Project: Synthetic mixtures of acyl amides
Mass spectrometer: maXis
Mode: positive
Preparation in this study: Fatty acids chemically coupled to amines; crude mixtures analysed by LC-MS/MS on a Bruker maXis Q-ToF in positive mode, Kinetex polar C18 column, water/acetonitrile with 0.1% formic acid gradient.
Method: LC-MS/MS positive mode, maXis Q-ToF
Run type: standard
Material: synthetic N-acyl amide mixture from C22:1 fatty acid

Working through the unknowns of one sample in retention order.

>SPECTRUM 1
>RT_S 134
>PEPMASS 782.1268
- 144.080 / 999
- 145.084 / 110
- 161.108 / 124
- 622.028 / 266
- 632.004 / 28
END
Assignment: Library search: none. No confident formula. Low-mass fragments fit 161.108 C10H13N2+, 144.080 C10H10N+.

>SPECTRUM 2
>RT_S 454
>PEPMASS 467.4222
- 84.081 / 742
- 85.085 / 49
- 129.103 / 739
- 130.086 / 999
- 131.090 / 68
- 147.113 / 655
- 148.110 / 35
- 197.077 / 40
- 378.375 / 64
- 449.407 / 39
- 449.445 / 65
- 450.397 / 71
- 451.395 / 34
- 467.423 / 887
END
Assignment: Ion C28H55N2O3+, likely [M+H]+ of C28H54N2O3; structure open. Likely class: Carboxylic acids and derivatives.
Peak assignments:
- 84.081: C5H10N+
- 129.103: C6H13N2O+
- 130.086: C6H12NO2+
- 147.113: C6H15N2O2+
- 378.375: C25H48NO+ (loss of C3H7NO2)
- 467.423: precursor

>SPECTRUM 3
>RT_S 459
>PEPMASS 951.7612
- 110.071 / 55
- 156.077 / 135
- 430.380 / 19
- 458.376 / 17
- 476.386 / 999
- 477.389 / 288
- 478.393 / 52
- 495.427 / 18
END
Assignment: The ion at 476.386 would be the monomer if this is a proton-bound dimer. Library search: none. No confident formula. Low-mass fragments fit 156.077 C6H10N3O2+, 110.071 C5H8N3+.

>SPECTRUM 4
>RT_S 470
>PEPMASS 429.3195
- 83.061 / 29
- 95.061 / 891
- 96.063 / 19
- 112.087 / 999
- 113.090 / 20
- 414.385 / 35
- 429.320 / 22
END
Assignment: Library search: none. Tentative formulas, best first: C20H41N6O4+ 0.15. Low-mass fragments fit 112.087 C5H10N3+, 95.061 C5H7N2+.

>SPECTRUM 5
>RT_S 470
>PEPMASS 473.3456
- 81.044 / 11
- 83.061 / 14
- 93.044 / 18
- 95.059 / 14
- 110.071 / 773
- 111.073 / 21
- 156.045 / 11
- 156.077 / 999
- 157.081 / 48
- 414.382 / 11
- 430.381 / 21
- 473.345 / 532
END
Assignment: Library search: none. No confident formula. Low-mass fragments fit 156.077 C6H10N3O2+, 110.071 C5H8N3+. Commonly read as 110.071 (histidine immonium), though other structures fit.

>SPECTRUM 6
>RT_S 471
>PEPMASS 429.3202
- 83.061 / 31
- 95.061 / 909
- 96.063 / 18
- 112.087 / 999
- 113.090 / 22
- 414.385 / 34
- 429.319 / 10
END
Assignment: Best ion formula, uncertain: C27H42NO3+. What was isolated is the M+1 isotope of that ion.

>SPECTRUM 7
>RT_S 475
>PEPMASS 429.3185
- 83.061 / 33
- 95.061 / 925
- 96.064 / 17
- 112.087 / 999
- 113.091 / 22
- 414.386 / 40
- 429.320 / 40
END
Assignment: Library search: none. Tentative formulas, best first: C20H41N6O4+ 0.17. Low-mass fragments fit 112.087 C5H10N3+, 95.061 C5H7N2+.

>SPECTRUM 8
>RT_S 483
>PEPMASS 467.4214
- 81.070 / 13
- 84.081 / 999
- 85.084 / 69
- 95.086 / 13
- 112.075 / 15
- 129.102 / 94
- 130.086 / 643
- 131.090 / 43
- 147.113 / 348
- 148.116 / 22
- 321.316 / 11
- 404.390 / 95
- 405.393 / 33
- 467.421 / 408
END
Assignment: Ion C28H55N2O3+, likely [M+H]+ of C28H54N2O3; structure open.
Peak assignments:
- 84.081: C5H10N+
- 129.102: C6H13N2O+
- 130.086: C6H12NO2+
- 147.113: C6H15N2O2+
- 404.390: C27H50NO+ (loss of CH5NO2)
- 467.421: precursor

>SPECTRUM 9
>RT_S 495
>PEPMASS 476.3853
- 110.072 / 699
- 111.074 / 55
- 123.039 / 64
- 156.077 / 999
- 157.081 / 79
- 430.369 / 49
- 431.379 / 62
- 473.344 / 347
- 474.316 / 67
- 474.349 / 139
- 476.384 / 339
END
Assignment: Best ion formula, uncertain: C28H50N3O3+. Another ion of the same compound would help confirm this.
Peak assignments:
- 110.072: C5H8N3+
- 156.077: C6H10N3O2+
- 476.384: precursor

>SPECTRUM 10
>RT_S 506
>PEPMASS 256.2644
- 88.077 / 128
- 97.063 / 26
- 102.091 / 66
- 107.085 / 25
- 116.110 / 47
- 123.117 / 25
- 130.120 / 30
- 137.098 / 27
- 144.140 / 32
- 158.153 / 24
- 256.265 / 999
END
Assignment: Tentatively amylamine-C11:0, CCCCCCCCCCC(=O)NCCCCC or a related isomer (C16H33NO, [M+H]+). Likely class: Fatty Acyls. A better scan would help confirm this.
Peak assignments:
- 88.077: C4H10NO+
- 102.091: C5H12NO+
- 123.117: C9H15+
- 256.265: precursor

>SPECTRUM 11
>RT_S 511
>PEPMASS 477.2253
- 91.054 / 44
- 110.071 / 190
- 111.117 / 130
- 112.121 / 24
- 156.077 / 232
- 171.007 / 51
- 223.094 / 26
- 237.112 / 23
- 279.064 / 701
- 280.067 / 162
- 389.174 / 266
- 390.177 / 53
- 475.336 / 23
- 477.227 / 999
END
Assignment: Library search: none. No confident formula. Low-mass fragments fit 156.077 C6H10N3O2+, 111.117 C8H15+, 110.071 C5H8N3+, 91.054 C7H7+. Commonly read as 110.071 (histidine immonium), though other structures fit.

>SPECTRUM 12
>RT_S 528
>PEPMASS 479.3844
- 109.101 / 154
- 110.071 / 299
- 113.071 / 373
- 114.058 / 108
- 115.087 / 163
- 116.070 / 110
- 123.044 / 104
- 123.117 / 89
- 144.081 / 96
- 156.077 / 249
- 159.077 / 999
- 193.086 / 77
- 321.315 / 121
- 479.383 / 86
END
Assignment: Best ion formula, uncertain: C28H51N2O4+. Likely class: Carboxylic acids and derivatives.
Peak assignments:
- 109.101: C8H13+
- 113.071: C5H9N2O+
- 115.087: C5H11N2O+
- 116.070: C5H10NO2+
- 123.117: C9H15+
- 144.081: C10H10N+
- 159.077: C6H11N2O3+
- 193.086: C11H13O3+
- 321.315: C22H41O+
- 479.383: precursor

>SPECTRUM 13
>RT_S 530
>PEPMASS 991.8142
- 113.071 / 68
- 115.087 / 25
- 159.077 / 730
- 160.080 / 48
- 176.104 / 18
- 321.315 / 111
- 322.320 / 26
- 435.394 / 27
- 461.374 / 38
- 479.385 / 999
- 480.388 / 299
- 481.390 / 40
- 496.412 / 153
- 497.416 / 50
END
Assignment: Ion C56H107N6O8+, likely [2M+H]+ of C28H53N3O4; structure open. Likely class: Carboxylic acids and derivatives. Another ion of the same compound would help confirm this.
Peak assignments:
- 113.071: C5H9N2O+
- 159.077: C6H11N2O3+
- 321.315: C22H41O+
- 496.412: C28H54N3O4+

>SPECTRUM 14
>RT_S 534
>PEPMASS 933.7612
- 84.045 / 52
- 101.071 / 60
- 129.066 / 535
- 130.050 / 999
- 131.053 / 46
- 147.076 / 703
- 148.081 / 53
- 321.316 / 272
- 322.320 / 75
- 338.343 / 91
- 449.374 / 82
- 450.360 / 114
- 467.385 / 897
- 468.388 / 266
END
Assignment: Ion C54H101N4O8+, likely [2M+H]+ of C27H50N2O4; structure open. Another ion of the same compound would help confirm this.
Peak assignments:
- 84.045: C4H6NO+
- 101.071: C4H9N2O+
- 129.066: C5H9N2O2+
- 130.050: C5H8NO3+
- 147.076: C5H11N2O3+
- 321.316: C22H41O+
- 338.343: C22H44NO+
- 449.374: C27H49N2O3+
- 450.360: C27H48NO4+
- 467.385: C27H51N2O4+

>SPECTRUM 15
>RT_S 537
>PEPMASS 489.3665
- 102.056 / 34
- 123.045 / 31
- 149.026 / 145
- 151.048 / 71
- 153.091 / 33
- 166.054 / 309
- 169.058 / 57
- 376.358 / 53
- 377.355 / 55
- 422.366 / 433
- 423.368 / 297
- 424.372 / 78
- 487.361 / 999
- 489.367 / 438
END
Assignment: Ion formula C27H50N2NaO4+; adduct and structure open. A better scan would help confirm this.

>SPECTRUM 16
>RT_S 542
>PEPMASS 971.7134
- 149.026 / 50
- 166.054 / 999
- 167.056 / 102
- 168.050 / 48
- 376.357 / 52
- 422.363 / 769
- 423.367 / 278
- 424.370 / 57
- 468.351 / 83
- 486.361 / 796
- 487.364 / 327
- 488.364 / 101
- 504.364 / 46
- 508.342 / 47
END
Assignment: Best ion formula, uncertain: C54H103N2O8S2+. Another ion of the same compound would help confirm this.
Peak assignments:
- 149.026: C5H9O3S+
- 166.054: C5H12NO3S+
- 168.050: C4H10NO6+
- 376.357: C25H46NO+
- 422.363: C26H48NO3+
- 468.351: C27H50NO3S+
- 486.361: C27H52NO4S+
- 504.364: C37H46N+
- 508.342: C32H46NO4+

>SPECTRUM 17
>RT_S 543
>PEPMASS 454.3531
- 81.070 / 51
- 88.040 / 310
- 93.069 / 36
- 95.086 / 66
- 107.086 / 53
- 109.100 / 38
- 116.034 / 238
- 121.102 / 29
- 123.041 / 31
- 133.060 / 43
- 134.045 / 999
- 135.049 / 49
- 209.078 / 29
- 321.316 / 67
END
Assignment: A weak lead: FA 22:1 amide of aspartic acid, C26H47NO5, [M+H]+.
Peak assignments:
- 81.070: C6H9+
- 88.040: C3H6NO2+
- 95.086: C7H11+
- 107.086: C8H11+
- 116.034: C4H6NO3+
- 134.045: C4H8NO4+
- 321.316: C22H41O+

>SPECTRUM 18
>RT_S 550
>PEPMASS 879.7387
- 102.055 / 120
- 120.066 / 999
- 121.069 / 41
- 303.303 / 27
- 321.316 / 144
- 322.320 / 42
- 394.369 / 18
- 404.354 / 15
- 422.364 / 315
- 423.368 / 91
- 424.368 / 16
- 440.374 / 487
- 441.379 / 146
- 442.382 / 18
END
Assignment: Best ion formula, uncertain: C52H99N2O8+. Another ion of the same compound would help confirm this.
Peak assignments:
- 102.055: C4H8NO2+
- 120.066: C4H10NO3+
- 321.316: C22H41O+
- 422.364: C26H48NO3+
- 440.374: C26H50NO4+

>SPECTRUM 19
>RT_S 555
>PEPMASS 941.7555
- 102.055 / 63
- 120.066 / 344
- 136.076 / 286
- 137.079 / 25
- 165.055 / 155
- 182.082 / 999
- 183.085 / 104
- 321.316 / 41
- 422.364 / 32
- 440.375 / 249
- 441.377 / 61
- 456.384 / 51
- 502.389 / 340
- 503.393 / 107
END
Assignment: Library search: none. No confident formula. Low-mass fragments fit 136.076 C8H10NO+, 120.066 C4H10NO3+, 102.055 C4H8NO2+. Commonly read as 136.076 (tyrosine immonium), though other structures fit.

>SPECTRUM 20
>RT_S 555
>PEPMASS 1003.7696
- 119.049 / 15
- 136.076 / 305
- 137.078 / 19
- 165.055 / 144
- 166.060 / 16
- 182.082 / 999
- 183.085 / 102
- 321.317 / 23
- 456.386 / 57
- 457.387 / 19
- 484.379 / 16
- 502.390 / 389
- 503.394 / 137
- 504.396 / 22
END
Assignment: Best ion formula, uncertain: C62H103N2O8+. Another ion of the same compound would help confirm this.
Peak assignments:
- 136.076: C8H10NO+
- 165.055: C9H9O3+
- 182.082: C9H12NO3+
- 456.386: C30H50NO2+
- 502.390: C31H52NO4+

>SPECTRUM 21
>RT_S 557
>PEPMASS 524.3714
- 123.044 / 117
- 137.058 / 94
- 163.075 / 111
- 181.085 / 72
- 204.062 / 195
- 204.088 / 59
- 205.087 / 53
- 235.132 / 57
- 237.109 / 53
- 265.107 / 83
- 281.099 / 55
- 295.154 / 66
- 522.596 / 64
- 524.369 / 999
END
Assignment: Ion C31H51NNaO4+, likely [M+Na]+ of C31H51NO4; structure open. Likely class: Carboxylic acids and derivatives. Another ion of the same compound would help confirm this.
Peak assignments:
- 137.058: C6H10NaO2+
- 163.075: C10H11O2+
- 181.085: C10H13O3+
- 205.087: C12H13O3+
- 235.132: C12H20NaO3+
- 295.154: C17H22NNaO2+•
- 524.369: precursor

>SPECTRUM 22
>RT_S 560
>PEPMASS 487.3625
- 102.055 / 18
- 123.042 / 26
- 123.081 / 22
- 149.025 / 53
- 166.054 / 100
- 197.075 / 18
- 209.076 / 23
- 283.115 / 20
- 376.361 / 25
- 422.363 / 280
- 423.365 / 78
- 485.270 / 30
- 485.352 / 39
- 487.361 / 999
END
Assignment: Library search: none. No confident formula. Low-mass fragments fit 123.081 C8H11O+, 102.055 C4H8NO2+.

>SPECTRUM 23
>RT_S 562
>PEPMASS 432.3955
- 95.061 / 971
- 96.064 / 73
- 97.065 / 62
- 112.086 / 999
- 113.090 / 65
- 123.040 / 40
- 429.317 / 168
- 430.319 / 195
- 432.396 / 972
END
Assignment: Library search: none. No confident formula. Low-mass fragments fit 97.065 C6H9O+, 95.061 C5H7N2+.

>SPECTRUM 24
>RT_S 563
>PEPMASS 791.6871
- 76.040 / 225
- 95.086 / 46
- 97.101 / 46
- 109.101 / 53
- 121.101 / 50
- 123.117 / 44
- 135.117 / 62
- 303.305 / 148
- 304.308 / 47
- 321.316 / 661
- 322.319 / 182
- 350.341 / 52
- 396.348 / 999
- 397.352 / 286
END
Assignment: Best ion formula, uncertain: C48H91N2O6+. Another ion of the same compound would help confirm this.
Peak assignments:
- 76.040: C2H6NO2+
- 95.086: C7H11+
- 97.101: C7H13+
- 109.101: C8H13+
- 121.101: C9H13+
- 123.117: C9H15+
- 135.117: C10H15+
- 303.305: C22H39+
- 321.316: C22H41O+
- 350.341: C23H44NO+
- 396.348: C24H46NO3+

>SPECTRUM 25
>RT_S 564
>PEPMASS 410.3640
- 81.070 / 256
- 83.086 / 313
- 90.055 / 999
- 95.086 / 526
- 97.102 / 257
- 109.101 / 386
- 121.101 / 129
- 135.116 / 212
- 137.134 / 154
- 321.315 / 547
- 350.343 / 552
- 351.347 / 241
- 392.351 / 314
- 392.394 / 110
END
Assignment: A weak lead: FA 22:1 amide of alanine, C25H47NO3, [M+H]+.
Peak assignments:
- 81.070: C6H9+
- 83.086: C6H11+
- 90.055: C3H8NO2+
- 95.086: C7H11+
- 97.102: C7H13+
- 109.101: C8H13+
- 121.101: C9H13+
- 321.315: C22H41O+ (loss of C3H7NO2)
- 350.343: C23H44NO+ (loss of C2H4O2)

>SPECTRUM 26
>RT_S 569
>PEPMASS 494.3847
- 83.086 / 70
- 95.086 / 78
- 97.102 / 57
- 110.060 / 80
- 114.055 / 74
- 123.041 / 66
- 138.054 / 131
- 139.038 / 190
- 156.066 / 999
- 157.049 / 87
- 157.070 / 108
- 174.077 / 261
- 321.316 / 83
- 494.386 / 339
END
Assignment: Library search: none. No confident formula. Low-mass fragments fit 156.066 C7H10NO3+, 114.055 C5H8NO2+, 110.060 C6H8NO+, 97.102 C7H13+, 95.086 C7H11+, 83.086 C6H11+.

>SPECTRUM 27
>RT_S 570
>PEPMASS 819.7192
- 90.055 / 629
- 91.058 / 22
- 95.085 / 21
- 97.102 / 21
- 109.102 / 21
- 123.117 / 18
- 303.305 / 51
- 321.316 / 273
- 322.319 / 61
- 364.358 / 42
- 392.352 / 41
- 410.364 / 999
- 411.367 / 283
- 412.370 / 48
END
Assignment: A weak lead: FA 22:1 amide of alanine, C25H47NO3, [2M+H]+. Another ion of the same compound would help confirm this.
Peak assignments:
- 90.055: C3H8NO2+
- 303.305: C22H39+
- 321.316: C22H41O+
- 364.358: C24H46NO+
- 392.352: C25H46NO2+
- 410.364: C25H48NO3+

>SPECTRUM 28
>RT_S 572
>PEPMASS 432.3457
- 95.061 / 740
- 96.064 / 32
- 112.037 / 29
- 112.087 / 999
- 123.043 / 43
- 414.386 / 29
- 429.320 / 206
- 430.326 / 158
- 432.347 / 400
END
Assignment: Ion formula C25H47NNaO3+; adduct and structure open. Another ion of the same compound would help confirm this.

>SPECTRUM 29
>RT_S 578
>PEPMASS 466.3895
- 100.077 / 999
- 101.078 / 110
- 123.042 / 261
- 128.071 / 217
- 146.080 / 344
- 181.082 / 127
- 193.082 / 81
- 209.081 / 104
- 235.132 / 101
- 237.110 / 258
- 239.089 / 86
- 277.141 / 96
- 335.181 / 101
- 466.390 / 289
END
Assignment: Best ion formula, uncertain: C28H52NO4+.
Peak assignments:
- 100.077: C5H10NO+
- 128.071: C6H10NO2+
- 209.081: C11H13O4+
- 466.390: precursor
